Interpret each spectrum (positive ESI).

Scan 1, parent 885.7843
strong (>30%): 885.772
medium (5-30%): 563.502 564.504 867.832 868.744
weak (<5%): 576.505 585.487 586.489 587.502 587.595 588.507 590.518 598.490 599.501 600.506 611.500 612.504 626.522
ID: Best ion formula, uncertain: C57H105O6+. RT 10.3 min.

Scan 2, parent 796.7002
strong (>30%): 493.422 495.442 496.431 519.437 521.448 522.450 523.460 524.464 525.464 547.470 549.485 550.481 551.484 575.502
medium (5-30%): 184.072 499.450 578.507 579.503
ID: Best ion formula, uncertain: C48H94NO7+. Another ion of the same compound would help confirm this. RT 9.9 min.

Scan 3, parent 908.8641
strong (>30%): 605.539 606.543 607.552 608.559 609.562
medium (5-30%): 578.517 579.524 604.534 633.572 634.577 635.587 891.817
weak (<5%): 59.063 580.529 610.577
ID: The ion is C57H114NO6+. RT 10.9 min.

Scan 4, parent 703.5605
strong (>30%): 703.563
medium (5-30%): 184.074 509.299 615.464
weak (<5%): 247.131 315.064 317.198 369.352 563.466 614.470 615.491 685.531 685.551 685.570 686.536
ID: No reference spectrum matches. Formula: undetermined. Losses from the precursor: NH3 to 686.536, H2O to 685.551. RT 9.2 min.

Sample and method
Organism: Homo sapiens
Clinical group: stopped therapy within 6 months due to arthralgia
Time: baseline
Material: serum
Method: positive mode
Treatment: before aromatase inhibitor therapy
Data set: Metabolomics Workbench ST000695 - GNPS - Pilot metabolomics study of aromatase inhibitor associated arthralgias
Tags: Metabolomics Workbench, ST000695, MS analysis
